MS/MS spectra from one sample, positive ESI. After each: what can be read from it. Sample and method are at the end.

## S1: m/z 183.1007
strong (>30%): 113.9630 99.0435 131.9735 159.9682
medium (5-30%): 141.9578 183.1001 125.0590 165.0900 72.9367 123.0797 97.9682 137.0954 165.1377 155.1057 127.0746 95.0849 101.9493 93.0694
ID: Ion formula probably C10H15O3+. May be an in-source fragment. Some main peaks are unassigned, so the spectrum may be mixed. RT = 2.9 min

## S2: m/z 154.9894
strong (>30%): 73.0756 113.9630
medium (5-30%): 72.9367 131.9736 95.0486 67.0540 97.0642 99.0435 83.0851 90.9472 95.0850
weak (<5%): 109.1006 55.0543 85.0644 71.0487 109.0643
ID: Likely inorganic or metal-containing ion. Confidence 0.80. RT = 2.9 min

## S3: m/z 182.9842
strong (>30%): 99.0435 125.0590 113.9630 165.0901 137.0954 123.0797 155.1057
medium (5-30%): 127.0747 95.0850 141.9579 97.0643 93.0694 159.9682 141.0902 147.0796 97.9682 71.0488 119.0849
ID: Reads as iron adduct ion (FeC5H7N2O2+). Confidence 0.93. RT = 2.9 min

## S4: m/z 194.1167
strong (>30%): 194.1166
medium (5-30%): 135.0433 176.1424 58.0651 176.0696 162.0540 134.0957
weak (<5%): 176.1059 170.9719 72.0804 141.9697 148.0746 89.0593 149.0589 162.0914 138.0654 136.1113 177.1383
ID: Likely formula C11H15NO2 ([M+H]+, ion C11H16NO2+). Confidence 0.82. RT = 3.0 min.
Fragment ions: m/z 58.0651 C3H8N+; m/z 72.0804 C4H10N+; m/z 134.0957 C9H12N+ (loss of C2H4O2); m/z 135.0433 C8H7O2+ (loss of C3H9N); m/z 136.1113 C9H14N+ (loss of C2H2O2); m/z 148.0746 C9H10NO+ (loss of C2H6O); m/z 149.0589 C9H9O2+ (loss of C2H7N); m/z 162.0914 C10H12NO+ (loss of CH4O); m/z 176.1059 C11H14NO+ (loss of H2O); m/z 194.1166 C11H16NO2+ precursor

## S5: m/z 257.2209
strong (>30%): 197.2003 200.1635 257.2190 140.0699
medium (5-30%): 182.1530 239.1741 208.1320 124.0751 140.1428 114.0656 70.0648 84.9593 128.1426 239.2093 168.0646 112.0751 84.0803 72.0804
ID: Neutral losses: C2H4O2 to 197.2003. Ranked ion formulas (unconfirmed): C14H29N2O2+ (73% of fragment height). If C14H29N2O2+: assigned ions: 200.1635 C11H22NO2+, 197.2003 C12H25N2+, 182.1530 C11H20NO+, 140.1428 C9H18N+, 140.0699 C7H10NO2+, 128.1426 C8H18N+, 124.0751 C7H10NO+, 112.0751 C6H10NO+, 84.0803 C5H10N+, 72.0804 C4H10N+, 70.0648 C4H8N+. RT = 3.0 min

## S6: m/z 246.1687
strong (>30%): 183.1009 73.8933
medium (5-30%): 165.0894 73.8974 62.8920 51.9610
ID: Ion formula probably C12H24NO4+. Confidence 0.88. RT = 3.0 min.
Fragment ions: m/z 165.0894 C10H13O2+ (loss of C2H11NO2); m/z 183.1009 C10H15O3+ (loss of C2H9NO)
Candidates for C12H20O4 [M+NH4]+, with the chance of each: ethyl 3-acetyl-6-methyl-4-oxoheptanoate, CCOC(=O)CC(C(C)=O)C(=O)CC(C)C, p=5%; CCOC(=O)CCCC1COC2OCCC12, p=5%; something else, p=90%

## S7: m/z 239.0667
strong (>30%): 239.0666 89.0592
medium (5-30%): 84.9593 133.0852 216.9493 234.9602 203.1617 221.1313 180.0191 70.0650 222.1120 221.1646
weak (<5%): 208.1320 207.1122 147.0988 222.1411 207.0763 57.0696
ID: Likely formula C10H16O4 ([M+K]+, ion C10H16KO4+). This ion alone may not settle the call. Confidence 0.83. RT = 3.0 min.
Fragment ions: m/z 57.0696 C4H9+; m/z 89.0592 C4H9O2+; m/z 133.0852 C6H13O3+; m/z 239.0666 C10H16KO4+ precursor

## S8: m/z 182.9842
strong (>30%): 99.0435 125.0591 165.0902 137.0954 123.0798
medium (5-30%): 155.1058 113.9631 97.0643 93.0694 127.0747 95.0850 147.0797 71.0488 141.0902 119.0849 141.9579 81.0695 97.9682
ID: Reads as iron adduct ion (FeC5H7N2O2+). Confidence 0.93. RT = 3.0 min

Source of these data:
Source given for the study: environmental samples
Preparation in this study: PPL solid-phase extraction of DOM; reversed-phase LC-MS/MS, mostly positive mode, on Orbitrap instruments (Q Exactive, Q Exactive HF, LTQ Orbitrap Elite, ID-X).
Sample metadata: method: laboratory 30; material: algae extract; extract: PPL solid-phase extraction
Title: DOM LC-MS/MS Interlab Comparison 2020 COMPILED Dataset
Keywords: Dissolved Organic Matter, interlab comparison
